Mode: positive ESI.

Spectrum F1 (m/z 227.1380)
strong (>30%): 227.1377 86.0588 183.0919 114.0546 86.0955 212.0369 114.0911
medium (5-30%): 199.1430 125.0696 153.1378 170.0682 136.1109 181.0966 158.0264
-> Ion formula C11H19N2O3+; adduct and structure open. This scan alone may not settle the call. Retention 2.5 min.

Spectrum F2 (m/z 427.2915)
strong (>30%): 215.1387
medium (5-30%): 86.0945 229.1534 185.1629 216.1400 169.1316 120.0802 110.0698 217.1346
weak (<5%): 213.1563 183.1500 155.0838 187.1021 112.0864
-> Likely formula C21H38N4O5 ([M+H]+, ion C21H39N4O5+). This scan alone may not settle the call. Retention 2.6 min.
Candidates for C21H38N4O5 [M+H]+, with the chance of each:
CCC(C)C(NC(=O)C(N)C(C)C)C(=O)N1CCCC1C(=O)NC(C(=O)O)C(C)C (in silico), p=0.05
CC(C)CC(NC(=O)C(N)C(C)C)C(=O)N1CCCC1C(=O)NC(C(=O)O)C(C)C, p=0.05
none of these, p=0.90
Peaks:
120.0802: C8H10N+
183.1500: C10H19N2O+
215.1387: C10H19N2O3+
217.1346: C13H17N2O+
229.1534: C11H21N2O3+

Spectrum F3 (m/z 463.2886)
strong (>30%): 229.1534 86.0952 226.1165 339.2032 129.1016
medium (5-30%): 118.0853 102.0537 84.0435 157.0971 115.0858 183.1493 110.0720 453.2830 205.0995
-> Fragments with one fitting formula: 118.0853 C5H12NO2+, 115.0858 C5H11N2O+, 84.0435 C4H6NO+. Commonly read as 84.0435 (glutamate or glutamine fragment), though other structures fit. Retention 2.6 min.

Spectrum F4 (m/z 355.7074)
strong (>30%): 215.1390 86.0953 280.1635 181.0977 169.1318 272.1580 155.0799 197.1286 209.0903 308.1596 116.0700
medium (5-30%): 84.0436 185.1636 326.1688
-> Fragments with one fitting formula: 116.0700 C5H10NO2+, 84.0436 C4H6NO+. Commonly read as 84.0436 (glutamate or glutamine fragment), though other structures fit. Retention 2.6 min.

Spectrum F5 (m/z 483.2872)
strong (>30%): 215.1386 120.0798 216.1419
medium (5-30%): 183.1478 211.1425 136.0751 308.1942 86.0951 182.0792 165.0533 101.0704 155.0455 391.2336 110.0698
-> Fragments with one fitting formula: 101.0704 C4H9N2O+. Retention 2.7 min.

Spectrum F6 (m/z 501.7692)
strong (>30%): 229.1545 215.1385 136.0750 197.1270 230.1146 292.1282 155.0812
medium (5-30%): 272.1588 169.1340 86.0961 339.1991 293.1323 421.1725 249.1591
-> Fragments with one fitting formula: 169.1340 C9H17N2O+, 86.0961 C5H12N+. Commonly read as 86.0961 (leucine or isoleucine immonium), though other structures fit. Retention 2.7 min.

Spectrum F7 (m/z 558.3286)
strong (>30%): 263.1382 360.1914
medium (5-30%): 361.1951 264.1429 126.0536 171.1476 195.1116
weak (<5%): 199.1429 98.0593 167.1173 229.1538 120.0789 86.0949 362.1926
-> [M+H]+ of C29H43N5O6; probably CC(C)C(N)C(=O)NC(C(=O)N1CCCC1C(=O)N1CCCC1C(=O)NC(Cc1ccccc1)C(=O)O)C(C)C or a near isomer. Retention 2.7 min.
Candidates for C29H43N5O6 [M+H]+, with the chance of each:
CC(C)C(N)C(=O)NC(C(=O)N1CCCC1C(=O)N1CCCC1C(=O)NC(Cc1ccccc1)C(=O)O)C(C)C, p=0.78
none of these, p=0.22
Peaks:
263.1382: C14H19N2O3+
360.1914: C19H26N3O4+

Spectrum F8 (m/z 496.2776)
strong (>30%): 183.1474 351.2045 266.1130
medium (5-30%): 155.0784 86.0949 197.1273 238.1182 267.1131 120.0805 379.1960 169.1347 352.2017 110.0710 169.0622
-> Likely formula C23H37N5O7 ([M+H]+, ion C23H38N5O7+). This scan alone may not settle the call. Retention 2.7 min.
Peaks:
110.0710: C5H8N3+
120.0805: C8H10N+
238.1182: C11H16N3O3+
266.1130: C12H16N3O4+
267.1131: C16H15N2O2+
352.2017: C21H26N3O2+
379.1960: C18H27N4O5+

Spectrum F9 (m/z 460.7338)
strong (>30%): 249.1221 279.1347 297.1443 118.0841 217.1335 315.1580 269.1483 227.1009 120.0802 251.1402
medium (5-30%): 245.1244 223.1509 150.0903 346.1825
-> Fragments with one fitting formula: 120.0802 C8H10N+. Commonly read as 120.0802 (phenylalanine immonium), though other structures fit. Retention 2.7 min.

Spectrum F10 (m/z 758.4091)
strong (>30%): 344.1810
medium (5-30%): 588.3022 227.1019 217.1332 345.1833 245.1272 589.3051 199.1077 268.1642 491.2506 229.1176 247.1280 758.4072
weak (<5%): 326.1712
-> Likely formula C37H55N7O10 ([M+H]+, ion C37H56N7O10+). Retention 2.8 min.
Candidates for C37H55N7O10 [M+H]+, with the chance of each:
CC(NC(=O)C(N)C(C)C)C(=O)N1CCCC1C(=O)NC(Cc1ccccc1)C(=O)N1CCCC1C(=O)NC(CCC(=O)O)C(=O)NC(C(=O)O)C(C)C (in silico), p=0.22
none of these, p=0.78
Peaks:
199.1077: C9H15N2O3+
217.1332: C13H17N2O+
227.1019: C10H15N2O4+
229.1176: C10H17N2O4+
247.1280: C10H19N2O5+
491.2506: C24H35N4O7+
758.4072: precursor

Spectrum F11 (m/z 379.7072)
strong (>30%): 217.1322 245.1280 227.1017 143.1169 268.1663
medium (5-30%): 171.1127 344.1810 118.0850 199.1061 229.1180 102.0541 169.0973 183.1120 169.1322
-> Fragments with one fitting formula: 102.0541 C4H8NO2+. Retention 2.8 min.

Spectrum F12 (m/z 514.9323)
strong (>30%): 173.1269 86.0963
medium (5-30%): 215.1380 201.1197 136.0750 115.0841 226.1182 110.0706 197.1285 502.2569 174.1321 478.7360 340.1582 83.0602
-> Fragments with one fitting formula: 110.0706 C5H8N3+, 86.0963 C5H12N+, 83.0602 C4H7N2+. Commonly read as 86.0963 (leucine or isoleucine immonium), though other structures fit. Retention 2.8 min.

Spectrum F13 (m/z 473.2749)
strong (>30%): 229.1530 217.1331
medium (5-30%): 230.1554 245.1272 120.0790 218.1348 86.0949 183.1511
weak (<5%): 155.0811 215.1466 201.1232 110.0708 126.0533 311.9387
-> Likely formula C25H36N4O5 ([M+H]+, ion C25H37N4O5+). Retention 2.8 min.

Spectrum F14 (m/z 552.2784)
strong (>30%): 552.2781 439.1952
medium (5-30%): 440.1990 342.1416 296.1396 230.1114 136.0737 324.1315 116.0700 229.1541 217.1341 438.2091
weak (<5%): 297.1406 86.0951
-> [M+Na]+ of C27H39N5O6; a weak lead is CCC(C)C(NC(=O)C1CCCN1C(=O)C(Cc1ccccc1)NC(=O)C1CCCN1C(=O)CN)C(=O)O or something close to it. Retention 2.8 min.
Candidates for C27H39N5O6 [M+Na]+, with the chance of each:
CCC(C)C(NC(=O)C1CCCN1C(=O)C(Cc1ccccc1)NC(=O)C1CCCN1C(=O)CN)C(=O)O, p=0.11
CC(C)CC(NC(=O)C1CCCN1C(=O)C(Cc1ccccc1)NC(=O)C1CCCN1C(=O)CN)C(=O)O, p=0.05
none of these, p=0.84
Peaks:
116.0700: C5H10NO2+
136.0737: C6H11NNaO+
217.1341: C13H17N2O+
229.1541: C11H21N2O3+
230.1114: C7H17N3NaO4+
438.2091: C21H29N5NaO4+
552.2781: precursor

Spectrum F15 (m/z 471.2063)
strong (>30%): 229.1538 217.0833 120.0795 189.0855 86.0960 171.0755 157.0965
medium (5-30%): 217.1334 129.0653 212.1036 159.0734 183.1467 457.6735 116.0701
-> Fragments with one fitting formula: 129.0653 C5H9N2O2+, 116.0701 C5H10NO2+, 86.0960 C5H12N+. Commonly read as 86.0960 (leucine or isoleucine immonium), though other structures fit. Retention 2.9 min.

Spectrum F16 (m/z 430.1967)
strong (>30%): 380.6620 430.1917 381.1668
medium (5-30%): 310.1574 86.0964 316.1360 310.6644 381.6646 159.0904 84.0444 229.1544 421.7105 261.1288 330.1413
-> Fragments with one fitting formula: 86.0964 C5H12N+, 84.0444 C4H6NO+. Retention 2.9 min.

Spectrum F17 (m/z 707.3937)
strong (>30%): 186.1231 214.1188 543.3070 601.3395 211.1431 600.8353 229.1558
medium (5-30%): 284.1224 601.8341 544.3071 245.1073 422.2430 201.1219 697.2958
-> No annotation. Retention 3.0 min.

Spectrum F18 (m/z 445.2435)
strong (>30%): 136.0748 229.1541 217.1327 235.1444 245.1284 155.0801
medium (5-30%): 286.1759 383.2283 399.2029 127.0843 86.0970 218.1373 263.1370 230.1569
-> Neutral losses: C2H6O to 399.2029. Fragments with one fitting formula: 86.0970 C5H12N+. Retention 3.1 min.

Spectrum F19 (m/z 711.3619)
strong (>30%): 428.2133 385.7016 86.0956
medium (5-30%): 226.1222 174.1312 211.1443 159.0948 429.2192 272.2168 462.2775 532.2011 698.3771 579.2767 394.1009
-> Fragments with one fitting formula: 86.0956 C5H12N+. Commonly read as 86.0956 (leucine or isoleucine immonium), though other structures fit. Retention 3.2 min.

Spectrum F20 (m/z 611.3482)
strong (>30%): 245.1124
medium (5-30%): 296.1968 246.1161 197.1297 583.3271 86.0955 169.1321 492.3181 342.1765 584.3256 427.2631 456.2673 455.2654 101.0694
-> Fragments with one fitting formula: 86.0955 C5H12N+. Commonly read as 86.0955 (leucine or isoleucine immonium), though other structures fit. Retention 3.2 min.

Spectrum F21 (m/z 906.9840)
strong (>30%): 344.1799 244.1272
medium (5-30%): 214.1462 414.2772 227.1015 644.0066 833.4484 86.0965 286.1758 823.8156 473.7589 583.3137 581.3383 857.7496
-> Fragments with one fitting formula: 86.0965 C5H12N+. Commonly read as 86.0965 (leucine or isoleucine immonium), though other structures fit. Retention 3.3 min.

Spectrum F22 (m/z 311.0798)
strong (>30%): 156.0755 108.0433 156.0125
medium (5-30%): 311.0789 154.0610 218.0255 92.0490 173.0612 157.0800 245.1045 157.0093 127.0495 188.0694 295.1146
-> [M+H]+ of C12H14N4O4S, probably Sulfadimethoxine, COc1cc(NS(=O)(=O)c2ccc(N)cc2)nc(OC)n1. Retention 3.4 min.

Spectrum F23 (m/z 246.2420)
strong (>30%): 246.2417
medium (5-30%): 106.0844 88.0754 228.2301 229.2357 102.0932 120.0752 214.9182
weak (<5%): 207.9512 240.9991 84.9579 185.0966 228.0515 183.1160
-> Best ion formula, uncertain: C14H32NO2+. Retention 3.6 min.

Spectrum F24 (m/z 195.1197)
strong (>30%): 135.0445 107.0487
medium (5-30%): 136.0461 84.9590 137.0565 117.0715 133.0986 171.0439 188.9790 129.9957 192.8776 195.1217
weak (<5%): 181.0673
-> Ion formula C11H16NO2+; adduct and structure open. What was isolated is the M+1 isotope of that ion. Retention 4.0 min.

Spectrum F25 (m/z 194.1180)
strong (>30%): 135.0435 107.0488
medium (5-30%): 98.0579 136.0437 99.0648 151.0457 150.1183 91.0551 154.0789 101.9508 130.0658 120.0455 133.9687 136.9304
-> Ion formula C11H16NO2+; adduct and structure open. This scan alone may not settle the call. Retention 4.0 min.
Peaks:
91.0551: C7H7+
107.0488: C7H7O+
130.0658: C9H8N+
135.0435: C8H7O2+

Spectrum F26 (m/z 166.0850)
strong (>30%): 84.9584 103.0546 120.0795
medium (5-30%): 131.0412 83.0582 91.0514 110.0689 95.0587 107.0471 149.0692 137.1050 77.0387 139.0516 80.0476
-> Neutral losses: CH2O2 to 120.0795. Fragments with one fitting formula: 103.0546 C8H7+, 77.0387 C6H5+. Retention 4.0 min.

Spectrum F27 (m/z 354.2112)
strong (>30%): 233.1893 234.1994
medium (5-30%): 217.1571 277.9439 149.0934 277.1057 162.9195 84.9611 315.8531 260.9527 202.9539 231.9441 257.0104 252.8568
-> Best ion formula, uncertain: C19H32NO3S+. This scan alone may not settle the call. Retention 4.1 min.
Peaks:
233.1893: C16H25O+

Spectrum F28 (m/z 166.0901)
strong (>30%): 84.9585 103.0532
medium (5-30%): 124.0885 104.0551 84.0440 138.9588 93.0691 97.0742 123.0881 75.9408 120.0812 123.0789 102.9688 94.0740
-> Unknown. Retention 4.2 min.

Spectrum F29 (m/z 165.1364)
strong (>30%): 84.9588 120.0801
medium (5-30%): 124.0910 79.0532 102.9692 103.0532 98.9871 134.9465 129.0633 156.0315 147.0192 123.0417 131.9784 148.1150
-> Fragments with one fitting formula: 120.0801 C8H10N+. Commonly read as 120.0801 (phenylalanine immonium), though other structures fit. Retention 4.5 min.

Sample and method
Source given for the study: multiple bacteria species
Instrument: maXis
Preparation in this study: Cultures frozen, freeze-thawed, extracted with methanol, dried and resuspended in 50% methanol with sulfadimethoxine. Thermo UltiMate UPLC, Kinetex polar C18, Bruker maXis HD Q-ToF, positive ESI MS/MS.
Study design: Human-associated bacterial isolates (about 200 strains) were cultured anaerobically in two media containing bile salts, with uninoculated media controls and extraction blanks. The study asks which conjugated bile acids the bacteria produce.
This injection: material: bacterial culture; extract: methanol; medium: reinforced clostridial medium with bile salts; time: 72 h anaerobic incubation; strain: Veillonella sp. 3_1_44; method: polar C18 reverse phase, positive ESI, maXis Q-ToF
Study: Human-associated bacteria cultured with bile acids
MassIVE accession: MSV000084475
